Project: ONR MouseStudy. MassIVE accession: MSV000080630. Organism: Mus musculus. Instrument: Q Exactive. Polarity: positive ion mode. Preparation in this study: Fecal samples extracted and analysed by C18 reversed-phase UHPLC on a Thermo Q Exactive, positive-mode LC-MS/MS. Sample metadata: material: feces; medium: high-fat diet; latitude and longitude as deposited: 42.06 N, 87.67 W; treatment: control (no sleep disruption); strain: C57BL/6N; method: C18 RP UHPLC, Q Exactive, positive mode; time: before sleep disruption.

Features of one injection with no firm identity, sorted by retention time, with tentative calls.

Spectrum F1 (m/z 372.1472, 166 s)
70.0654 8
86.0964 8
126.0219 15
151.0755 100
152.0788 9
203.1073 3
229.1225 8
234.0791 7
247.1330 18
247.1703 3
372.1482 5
Ion C17H26NO6S+, likely [M+H]+ of C17H25NO6S; structure open. Class: Benzopyrans.
Peaks: 372.1482 C17H26NO6S+ precursor | 247.1330 C15H19O3+ | 234.0791 C9H16NO4S+ | 229.1225 C15H17O2+ | 151.0755 C9H11O2+ | 126.0219 C2H8NO3S+ | 86.0964 C5H12N+ | 70.0654 C4H8N+
Candidates for C17H25NO6S [M+H]+, with the chance of each: Cc1c(O)cc2c(c1C)OC(C)(CCC(=O)NCCS(=O)(=O)O)CC2 (in silico) 0.19 | something else 0.81

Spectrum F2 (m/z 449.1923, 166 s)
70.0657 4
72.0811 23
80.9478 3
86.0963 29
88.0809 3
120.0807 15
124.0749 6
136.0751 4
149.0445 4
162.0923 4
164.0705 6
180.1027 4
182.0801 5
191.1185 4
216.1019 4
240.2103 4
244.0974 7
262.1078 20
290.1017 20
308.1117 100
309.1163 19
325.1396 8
By mass alone: 120.0807 C8H10N+, 86.0963 C5H12N+, 72.0811 C4H10N+. Possible markers: 86.0963 (leucine or isoleucine immonium). No confident formula. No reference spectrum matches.

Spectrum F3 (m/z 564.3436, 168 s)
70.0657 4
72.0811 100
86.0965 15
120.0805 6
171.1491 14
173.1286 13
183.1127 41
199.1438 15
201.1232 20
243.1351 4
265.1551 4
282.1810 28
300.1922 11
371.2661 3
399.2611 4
By mass alone: 173.1286 C8H17N2O2+, 120.0805 C8H10N+, 86.0965 C5H12N+, 72.0811 C4H10N+. Possible markers: 86.0965 (leucine or isoleucine immonium). Tentative formulas, best first: C33H46N3O5+ 0.14. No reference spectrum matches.

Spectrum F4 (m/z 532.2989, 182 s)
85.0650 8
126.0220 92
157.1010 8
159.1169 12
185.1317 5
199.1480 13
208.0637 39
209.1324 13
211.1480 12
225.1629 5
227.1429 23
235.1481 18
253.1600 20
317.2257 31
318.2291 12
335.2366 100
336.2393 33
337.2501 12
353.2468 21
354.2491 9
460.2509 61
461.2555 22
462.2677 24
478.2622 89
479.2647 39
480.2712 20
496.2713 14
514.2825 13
By mass alone: 159.1169 C12H15+, 157.1010 C12H13+, 85.0650 C5H9O+. No confident formula. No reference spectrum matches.

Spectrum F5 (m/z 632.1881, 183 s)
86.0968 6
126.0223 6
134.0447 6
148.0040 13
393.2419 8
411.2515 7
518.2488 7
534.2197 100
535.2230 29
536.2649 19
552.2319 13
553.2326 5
Mass differences fit SO3 to 552.2319. By mass alone: 86.0968 C5H12N+. No confident formula. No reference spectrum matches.

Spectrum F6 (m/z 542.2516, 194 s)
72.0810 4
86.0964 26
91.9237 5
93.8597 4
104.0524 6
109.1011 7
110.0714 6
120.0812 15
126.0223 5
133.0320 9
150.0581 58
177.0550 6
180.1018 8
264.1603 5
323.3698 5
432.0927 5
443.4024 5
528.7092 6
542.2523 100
By mass alone: 120.0812 C8H10N+, 110.0714 C5H8N3+, 109.1011 C8H13+, 86.0964 C5H12N+, 72.0810 C4H10N+. Possible markers: 120.0812 (phenylalanine immonium), 86.0964 (leucine or isoleucine immonium). No confident formula. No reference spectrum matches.

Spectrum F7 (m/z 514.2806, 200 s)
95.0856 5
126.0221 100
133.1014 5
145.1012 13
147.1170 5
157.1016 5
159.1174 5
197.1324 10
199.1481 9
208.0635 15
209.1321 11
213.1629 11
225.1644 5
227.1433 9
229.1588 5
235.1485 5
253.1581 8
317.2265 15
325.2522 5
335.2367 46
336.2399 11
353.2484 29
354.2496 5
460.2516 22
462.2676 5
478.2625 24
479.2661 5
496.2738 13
[M+H]+ of C26H43NO7S; best candidate, uncertain: 7-oxo-taurodeoxycholate, CC(CCC(=O)NCCS(=O)(=O)O)C1CCC2C3C(=O)CC4CC(O)CCC4(C)C3CC(O)C12C. Class: Steroids and steroid derivatives.
Peaks: 496.2738 C26H42NO6S+ (loss of H2O) | 478.2625 C26H40NO5S+ (loss of 2 H2O) | 460.2516 C26H38NO4S+ (loss of 3 H2O) | 353.2484 C24H33O2+ | 335.2367 C24H31O+ | 325.2522 C23H33O+ | 317.2265 C24H29+ | 253.1581 C18H21O+ | 235.1485 C18H19+ | 229.1588 C16H21O+ | 227.1433 C16H19O+ | 225.1644 C17H21+ | 213.1629 C16H21+ | 209.1321 C16H17+ | 208.0635 C7H14NO4S+ | 199.1481 C15H19+ | 197.1324 C15H17+ | 159.1174 C12H15+ | 157.1016 C12H13+ | 147.1170 C11H15+ | 145.1012 C11H13+ | 133.1014 C10H13+ | 126.0221 C2H8NO3S+ | 95.0856 C7H11+
Candidates for C26H43NO7S [M+H]+, with the chance of each: 7-oxo-taurodeoxycholate, CC(CCC(=O)NCCS(=O)(=O)O)C1CCC2C3C(=O)CC4CC(O)CCC4(C)C3CC(O)C12C 0.52 | something else 0.48

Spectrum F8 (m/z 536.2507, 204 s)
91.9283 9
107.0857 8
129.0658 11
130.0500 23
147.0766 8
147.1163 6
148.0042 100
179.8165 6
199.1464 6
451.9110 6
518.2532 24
By mass alone: 147.1163 C11H15+, 147.0766 C5H11N2O3+, 130.0500 C5H8NO3+, 129.0658 C5H9N2O2+, 107.0857 C8H11+. No confident formula. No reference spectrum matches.

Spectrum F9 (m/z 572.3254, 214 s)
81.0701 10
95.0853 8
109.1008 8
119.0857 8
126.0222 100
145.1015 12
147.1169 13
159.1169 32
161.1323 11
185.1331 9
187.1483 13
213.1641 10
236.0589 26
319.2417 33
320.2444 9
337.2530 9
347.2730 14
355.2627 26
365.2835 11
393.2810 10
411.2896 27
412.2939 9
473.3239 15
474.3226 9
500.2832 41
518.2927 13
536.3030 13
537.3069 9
Ion C29H50NO8S+, likely [M+H]+ of C29H49NO8S; structure open. Class: Steroids and steroid derivatives.
Peaks: 536.3030 C29H46NO6S+ (loss of 2 H2O) | 518.2927 C29H44NO5S+ (loss of 3 H2O) | 500.2832 C29H42NO4S+ (loss of H8O4) | 411.2896 C27H39O3+ | 365.2835 C26H37O+ | 355.2627 C24H35O2+ | 347.2730 C26H35+ | 236.0589 C8H14NO5S+ | 213.1641 C16H21+ | 187.1483 C14H19+ | 185.1331 C14H17+ | 161.1323 C12H17+ | 159.1169 C12H15+ | 147.1169 C11H15+ | 145.1015 C11H13+ | 126.0222 C2H8NO3S+ | 119.0857 C9H11+ | 109.1008 C8H13+ | 95.0853 C7H11+ | 81.0701 C6H9+

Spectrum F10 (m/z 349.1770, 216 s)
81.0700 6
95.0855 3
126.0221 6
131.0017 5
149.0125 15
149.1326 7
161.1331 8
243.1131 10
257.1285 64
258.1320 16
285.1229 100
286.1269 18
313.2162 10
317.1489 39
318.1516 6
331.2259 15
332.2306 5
Ion C18H25N2O5+, likely [M+H]+ of C18H24N2O5; structure open.
Peaks: 317.1489 C17H21N2O4+ (loss of CH4O) | 285.1229 C16H17N2O3+ (loss of C2H8O2) | 257.1285 C15H17N2O2+ (loss of C3H8O3) | 243.1131 C14H15N2O2+ | 161.1331 C12H17+ | 149.1326 C11H17+ | 81.0700 C6H9+

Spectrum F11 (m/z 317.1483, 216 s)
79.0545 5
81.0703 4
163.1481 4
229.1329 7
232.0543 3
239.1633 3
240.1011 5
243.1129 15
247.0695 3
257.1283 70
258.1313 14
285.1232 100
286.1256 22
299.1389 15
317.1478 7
Ion C17H21N2O4+, likely [M+H]+ of C17H20N2O4; structure open.
Peaks: 317.1478 C17H21N2O4+ precursor | 299.1389 C17H19N2O3+ (loss of H2O) | 285.1232 C16H17N2O3+ (loss of CH4O) | 257.1283 C15H17N2O2+ (loss of C2H4O2) | 243.1129 C14H15N2O2+ (loss of C3H6O2) | 240.1011 C15H14NO2+ (loss of C2H7NO2) | 229.1329 C14H17N2O+ (loss of C3H4O3) | 81.0703 C6H9+ | 79.0545 C6H7+

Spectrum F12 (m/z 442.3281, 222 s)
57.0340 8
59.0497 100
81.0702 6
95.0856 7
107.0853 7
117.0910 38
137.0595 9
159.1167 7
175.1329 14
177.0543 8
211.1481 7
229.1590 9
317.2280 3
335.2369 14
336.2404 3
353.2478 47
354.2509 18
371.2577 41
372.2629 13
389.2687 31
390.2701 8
By mass alone: 159.1167 C12H15+, 117.0910 C6H13O2+, 107.0853 C8H11+, 95.0856 C7H11+, 81.0702 C6H9+, 59.0497 C3H7O+, 57.0340 C3H5O+. Tentative formulas, best first: C23H44N3O5+ 0.21; C21H49NO6P+ 0.18. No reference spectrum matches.

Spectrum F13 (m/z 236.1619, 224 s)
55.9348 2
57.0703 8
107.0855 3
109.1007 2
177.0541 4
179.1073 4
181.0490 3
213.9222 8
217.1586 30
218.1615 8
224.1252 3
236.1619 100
By mass alone: 109.1007 C8H13+, 57.0703 C4H9+. No confident formula. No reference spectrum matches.

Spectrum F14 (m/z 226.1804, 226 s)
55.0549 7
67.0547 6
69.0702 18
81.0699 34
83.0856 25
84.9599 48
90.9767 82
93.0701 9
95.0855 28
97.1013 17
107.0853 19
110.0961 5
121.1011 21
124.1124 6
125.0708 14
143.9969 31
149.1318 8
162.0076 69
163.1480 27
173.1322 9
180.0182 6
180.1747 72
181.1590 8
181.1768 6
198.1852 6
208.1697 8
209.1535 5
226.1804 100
Tentative composition C13H24NO2+.
Peaks: 226.1804 C13H24NO2+ precursor | 209.1535 C13H21O2+ (loss of NH3) | 208.1697 C13H22NO+ (loss of H2O) | 198.1852 C12H24NO+ (loss of CO) | 181.1590 C12H21O+ (loss of CH3NO) | 180.1747 C12H22N+ (loss of CH2O2) | 173.1322 C13H17+ (loss of 2 H2O + NH3) | 163.1480 C12H19+ (loss of CH5NO2) | 149.1318 C11H17+ (loss of C2H7NO2) | 124.1124 C8H14N+ | 121.1011 C9H13+ | 110.0961 C7H12N+ | 107.0853 C8H11+ | 97.1013 C7H13+ | 95.0855 C7H11+ | 93.0701 C7H9+ | 83.0856 C6H11+ | 81.0699 C6H9+ | 69.0702 C5H9+ | 67.0547 C5H7+ | 55.0549 C4H7+

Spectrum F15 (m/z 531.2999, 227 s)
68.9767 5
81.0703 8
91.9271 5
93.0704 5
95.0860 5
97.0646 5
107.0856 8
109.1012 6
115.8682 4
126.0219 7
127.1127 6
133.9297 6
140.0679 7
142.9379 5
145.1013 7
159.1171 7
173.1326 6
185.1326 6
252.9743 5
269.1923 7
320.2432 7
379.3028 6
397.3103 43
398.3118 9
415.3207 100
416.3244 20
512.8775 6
By mass alone: 173.1326 C13H17+, 159.1171 C12H15+, 145.1013 C11H13+, 109.1012 C8H13+, 107.0856 C8H11+, 95.0860 C7H11+, 81.0703 C6H9+. No confident formula. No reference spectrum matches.

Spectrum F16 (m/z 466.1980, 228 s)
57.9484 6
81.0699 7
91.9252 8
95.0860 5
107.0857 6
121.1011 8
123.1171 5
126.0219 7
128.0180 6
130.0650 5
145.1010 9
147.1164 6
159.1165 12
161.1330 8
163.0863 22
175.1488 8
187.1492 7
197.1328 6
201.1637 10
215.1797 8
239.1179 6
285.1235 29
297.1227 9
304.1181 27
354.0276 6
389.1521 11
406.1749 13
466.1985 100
By mass alone: 161.1330 C12H17+, 159.1165 C12H15+, 147.1164 C11H15+, 145.1010 C11H13+, 130.0650 C9H8N+, 123.1171 C9H15+, 121.1011 C9H13+, 107.0857 C8H11+, 95.0860 C7H11+, 81.0699 C6H9+. Possible markers: 130.0650 (indole methylene). No confident formula. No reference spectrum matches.

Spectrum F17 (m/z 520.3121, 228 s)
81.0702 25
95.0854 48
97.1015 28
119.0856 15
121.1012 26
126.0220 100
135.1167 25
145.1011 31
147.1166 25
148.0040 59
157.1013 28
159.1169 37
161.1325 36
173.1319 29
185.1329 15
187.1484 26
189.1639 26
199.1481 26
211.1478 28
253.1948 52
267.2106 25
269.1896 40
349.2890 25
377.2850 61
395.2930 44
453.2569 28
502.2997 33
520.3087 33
By mass alone: 173.1319 C13H17+, 161.1325 C12H17+, 159.1169 C12H15+, 157.1013 C12H13+, 147.1166 C11H15+, 145.1011 C11H13+, 135.1167 C10H15+, 121.1012 C9H13+, 119.0856 C9H11+, 97.1015 C7H13+, 95.0854 C7H11+, 81.0702 C6H9+. No confident formula. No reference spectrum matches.

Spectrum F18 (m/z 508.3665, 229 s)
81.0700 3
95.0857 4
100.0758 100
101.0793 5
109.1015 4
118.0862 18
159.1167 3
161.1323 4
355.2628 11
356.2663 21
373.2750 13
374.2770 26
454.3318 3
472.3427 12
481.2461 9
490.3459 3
Tentatively Val-CA, CC(C)C(NC(=O)CCC(C)C1CCC2C3C(O)CC4CC(O)CCC4(C)C3CC(O)C12C)C(=O)O or a related isomer (C29H49NO6, [M+H]+).
Peaks: 472.3427 C29H46NO4+ (loss of 2 H2O) | 373.2750 C24H37O3+ | 118.0862 C5H12NO2+ | 109.1015 C8H13+ | 100.0758 C5H10NO+

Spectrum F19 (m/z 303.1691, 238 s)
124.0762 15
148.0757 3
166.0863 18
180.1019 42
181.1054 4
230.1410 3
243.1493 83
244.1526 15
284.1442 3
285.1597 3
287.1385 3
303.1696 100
Ion C17H23N2O3+, likely [M+H]+ of C17H22N2O3; structure open. Class: Tetrapyrroles and derivatives.
Peaks: 303.1696 C17H23N2O3+ precursor | 243.1493 C15H19N2O+ (loss of C2H4O2) | 180.1019 C10H14NO2+ | 166.0863 C9H12NO2+ | 124.0762 C7H10NO+
Candidates for C17H22N2O3 [M+H]+, with the chance of each: CCC1=C(C)C(=O)NC1=Cc1[nH]c(C)c(CCC(=O)O)c1C 0.17 | CCC1=C(C)C(=O)NC1=Cc1[nH]c(C)c(CC(=O)OC)c1C 0.04 | C=CC1=C(C)C(Cc2[nH]cc(CCC(=O)OC)c2C)NC1=O 0.04 | something else 0.75
